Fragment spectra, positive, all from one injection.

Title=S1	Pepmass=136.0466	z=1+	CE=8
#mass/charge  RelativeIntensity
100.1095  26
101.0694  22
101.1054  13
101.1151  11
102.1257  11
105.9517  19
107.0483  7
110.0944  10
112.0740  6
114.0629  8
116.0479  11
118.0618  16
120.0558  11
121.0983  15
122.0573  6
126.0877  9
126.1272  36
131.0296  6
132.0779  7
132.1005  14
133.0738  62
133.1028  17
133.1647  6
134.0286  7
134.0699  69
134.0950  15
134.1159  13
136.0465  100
Not annotated. Retention 3.4 min.

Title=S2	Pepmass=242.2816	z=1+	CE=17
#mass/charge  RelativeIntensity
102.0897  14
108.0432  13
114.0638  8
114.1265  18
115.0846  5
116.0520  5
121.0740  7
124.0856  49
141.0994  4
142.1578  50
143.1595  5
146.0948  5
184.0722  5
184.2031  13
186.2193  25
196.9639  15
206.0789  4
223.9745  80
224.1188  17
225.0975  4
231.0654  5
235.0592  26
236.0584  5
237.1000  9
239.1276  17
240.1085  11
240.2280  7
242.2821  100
Tentative composition C16H36N+. Retention 4.2 min.

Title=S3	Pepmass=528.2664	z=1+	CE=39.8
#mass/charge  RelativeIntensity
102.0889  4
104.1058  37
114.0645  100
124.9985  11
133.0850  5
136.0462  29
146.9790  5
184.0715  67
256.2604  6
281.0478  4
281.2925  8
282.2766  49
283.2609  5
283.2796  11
Fragments with one fitting formula: 133.0850 C6H13O3+, 114.0645 C4H8N3O+, 104.1058 C5H14NO+. Retention 3.2 min.

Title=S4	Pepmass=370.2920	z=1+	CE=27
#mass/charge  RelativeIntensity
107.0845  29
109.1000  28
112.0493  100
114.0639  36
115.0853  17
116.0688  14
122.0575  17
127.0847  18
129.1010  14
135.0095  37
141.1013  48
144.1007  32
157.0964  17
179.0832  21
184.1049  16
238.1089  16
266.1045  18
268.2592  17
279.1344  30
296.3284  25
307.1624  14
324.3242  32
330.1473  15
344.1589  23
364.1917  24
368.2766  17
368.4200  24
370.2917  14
Fragments with one fitting formula: 141.1013 C7H13N2O+, 116.0688 C5H10NO2+, 115.0853 C5H11N2O+, 112.0493 C4H6N3O+, 109.1000 C8H13+, 107.0845 C8H11+. Retention 4.2 min.

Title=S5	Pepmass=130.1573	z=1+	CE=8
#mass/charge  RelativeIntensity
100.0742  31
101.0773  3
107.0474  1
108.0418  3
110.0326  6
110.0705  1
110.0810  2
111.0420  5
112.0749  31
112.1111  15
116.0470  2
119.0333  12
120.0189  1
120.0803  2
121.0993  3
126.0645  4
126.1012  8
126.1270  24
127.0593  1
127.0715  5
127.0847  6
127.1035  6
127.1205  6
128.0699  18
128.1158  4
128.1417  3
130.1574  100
Fragments with one fitting formula: 128.1417 C8H18N+. Retention 4.1 min.

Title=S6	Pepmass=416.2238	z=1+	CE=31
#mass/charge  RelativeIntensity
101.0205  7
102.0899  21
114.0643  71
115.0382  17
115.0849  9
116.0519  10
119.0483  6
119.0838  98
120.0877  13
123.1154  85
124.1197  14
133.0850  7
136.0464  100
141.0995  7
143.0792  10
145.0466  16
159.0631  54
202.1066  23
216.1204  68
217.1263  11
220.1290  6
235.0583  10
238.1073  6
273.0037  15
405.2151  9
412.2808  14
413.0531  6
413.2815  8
Fragments with one fitting formula: 133.0850 C6H13O3+, 123.1154 C9H15+, 119.0838 C9H11+, 115.0849 C5H11N2O+, 115.0382 C5H7O3+, 114.0643 C4H8N3O+. Retention 3.3 min.

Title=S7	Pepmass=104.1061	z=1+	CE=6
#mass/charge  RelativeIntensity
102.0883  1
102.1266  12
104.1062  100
Ion formula C5H14NO+; adduct and structure open. Possibly formed in the source. Retention 3.4 min.

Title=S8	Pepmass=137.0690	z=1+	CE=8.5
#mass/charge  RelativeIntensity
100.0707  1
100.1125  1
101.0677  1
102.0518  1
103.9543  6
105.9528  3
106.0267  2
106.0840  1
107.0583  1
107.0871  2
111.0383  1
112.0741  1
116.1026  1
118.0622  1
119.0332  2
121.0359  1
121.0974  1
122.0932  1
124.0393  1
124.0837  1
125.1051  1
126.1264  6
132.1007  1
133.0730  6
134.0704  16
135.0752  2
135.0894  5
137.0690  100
Unknown. Retention 3.6 min.

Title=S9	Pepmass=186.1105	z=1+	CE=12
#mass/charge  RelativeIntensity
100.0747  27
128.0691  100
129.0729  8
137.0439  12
Tentative composition C9H16NO3+. Retention 3.9 min.
Structure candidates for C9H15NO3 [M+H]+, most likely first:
- CC(=O)CC(C)NC1CCOC1=O (in silico) 13%
- CC(=O)CCN1CCCC1C(=O)O (in silico) 4%
- something else 83%
Peak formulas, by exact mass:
- 128.0691: C6H10NO2+
- 100.0747: C5H10NO+

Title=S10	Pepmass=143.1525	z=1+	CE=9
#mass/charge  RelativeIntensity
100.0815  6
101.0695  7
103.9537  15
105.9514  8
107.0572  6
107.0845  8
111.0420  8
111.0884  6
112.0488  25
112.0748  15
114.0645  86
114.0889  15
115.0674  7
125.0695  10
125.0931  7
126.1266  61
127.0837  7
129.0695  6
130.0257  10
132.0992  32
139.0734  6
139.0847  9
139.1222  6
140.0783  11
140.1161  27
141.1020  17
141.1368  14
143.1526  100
Losses from the precursor: NH3 to 126.1266. Fragments with one fitting formula: 141.1368 C8H17N2+, 126.1266 C8H16N+. Retention 3.8 min.

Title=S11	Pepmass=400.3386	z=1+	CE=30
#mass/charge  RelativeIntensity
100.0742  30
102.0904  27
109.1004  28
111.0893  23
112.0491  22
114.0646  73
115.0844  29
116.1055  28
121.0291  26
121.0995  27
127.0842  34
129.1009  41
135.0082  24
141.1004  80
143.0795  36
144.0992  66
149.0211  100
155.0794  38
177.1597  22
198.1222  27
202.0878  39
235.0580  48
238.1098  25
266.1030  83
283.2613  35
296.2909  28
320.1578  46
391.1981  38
Tentative composition C23H46NO4+. Much of the strong signal is not assigned to this ion. Retention 4.1 min.

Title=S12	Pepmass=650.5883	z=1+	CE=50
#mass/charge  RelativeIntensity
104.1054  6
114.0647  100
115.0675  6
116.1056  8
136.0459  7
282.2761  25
Fragments with one fitting formula: 114.0647 C4H8N3O+, 104.1054 C5H14NO+. Retention 3.5 min.

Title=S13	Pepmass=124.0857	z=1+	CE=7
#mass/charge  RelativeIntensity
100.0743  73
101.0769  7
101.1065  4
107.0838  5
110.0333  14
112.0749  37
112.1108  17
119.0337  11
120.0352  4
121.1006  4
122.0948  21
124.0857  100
Fragments with one fitting formula: 107.0838 C8H11+. Retention 4.0 min.

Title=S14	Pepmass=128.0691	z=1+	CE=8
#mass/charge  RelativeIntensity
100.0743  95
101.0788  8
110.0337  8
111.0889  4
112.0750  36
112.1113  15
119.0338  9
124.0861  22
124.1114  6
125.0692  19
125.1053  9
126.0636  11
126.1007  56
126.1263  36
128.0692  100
Tentative composition C6H10NO2+. This spectrum alone may not be enough to confirm it. Retention 3.9 min.

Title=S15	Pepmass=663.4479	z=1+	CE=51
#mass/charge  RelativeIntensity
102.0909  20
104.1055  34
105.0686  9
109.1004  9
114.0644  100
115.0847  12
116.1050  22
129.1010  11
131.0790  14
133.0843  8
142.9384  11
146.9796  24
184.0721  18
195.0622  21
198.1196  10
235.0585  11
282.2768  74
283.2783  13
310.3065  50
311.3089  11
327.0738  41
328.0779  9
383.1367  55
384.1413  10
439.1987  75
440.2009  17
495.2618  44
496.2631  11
Fragments with one fitting formula: 115.0847 C5H11N2O+, 114.0644 C4H8N3O+, 109.1004 C8H13+, 105.0686 C8H9+, 104.1055 C5H14NO+, 102.0909 C5H12NO+. Retention 4.0 min.

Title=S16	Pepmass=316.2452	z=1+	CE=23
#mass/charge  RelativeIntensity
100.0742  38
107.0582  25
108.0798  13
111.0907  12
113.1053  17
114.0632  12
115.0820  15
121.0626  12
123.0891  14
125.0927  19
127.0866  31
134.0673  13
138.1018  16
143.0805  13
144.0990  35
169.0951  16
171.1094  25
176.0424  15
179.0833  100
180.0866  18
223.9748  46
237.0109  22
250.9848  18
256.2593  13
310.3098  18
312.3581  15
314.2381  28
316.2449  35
Ion formula C17H34NO4+; adduct and structure open. A better scan would help confirm this. Much of the strong signal is not assigned to this ion. Retention 4.0 min.

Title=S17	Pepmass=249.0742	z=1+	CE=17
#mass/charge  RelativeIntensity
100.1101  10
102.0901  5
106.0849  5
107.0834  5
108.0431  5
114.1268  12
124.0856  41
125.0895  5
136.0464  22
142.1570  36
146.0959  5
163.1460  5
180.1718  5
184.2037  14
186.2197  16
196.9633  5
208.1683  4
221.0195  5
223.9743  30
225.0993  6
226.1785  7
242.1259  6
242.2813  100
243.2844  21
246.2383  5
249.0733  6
Fragments with one fitting formula: 124.0856 C6H10N3+, 106.0849 C4H12NO2+. The spectrum may be mixed. Retention 3.5 min.

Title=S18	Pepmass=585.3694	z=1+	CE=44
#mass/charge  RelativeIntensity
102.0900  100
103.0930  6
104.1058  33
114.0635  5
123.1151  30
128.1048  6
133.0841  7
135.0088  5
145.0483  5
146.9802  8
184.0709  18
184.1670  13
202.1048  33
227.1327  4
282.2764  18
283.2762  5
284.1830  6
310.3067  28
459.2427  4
Fragments with one fitting formula: 123.1151 C9H15+, 104.1058 C5H14NO+. Retention 4.2 min.

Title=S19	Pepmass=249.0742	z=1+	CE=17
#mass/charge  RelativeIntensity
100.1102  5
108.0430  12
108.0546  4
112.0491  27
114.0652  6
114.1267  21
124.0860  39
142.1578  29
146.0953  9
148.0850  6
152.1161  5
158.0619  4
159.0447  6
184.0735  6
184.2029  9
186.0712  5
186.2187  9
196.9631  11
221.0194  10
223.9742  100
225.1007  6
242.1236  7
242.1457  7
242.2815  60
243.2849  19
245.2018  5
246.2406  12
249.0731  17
Fragments with one fitting formula: 112.0491 C4H6N3O+. Retention 4.2 min.

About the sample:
Species: Homo sapiens
Mass spectrometer: Agilent 6550 QTOF
Material: follicular fluid
Method: HILIC positive mode
Sample metadata: sample source: Follicular fluid; fertility status: Control
Data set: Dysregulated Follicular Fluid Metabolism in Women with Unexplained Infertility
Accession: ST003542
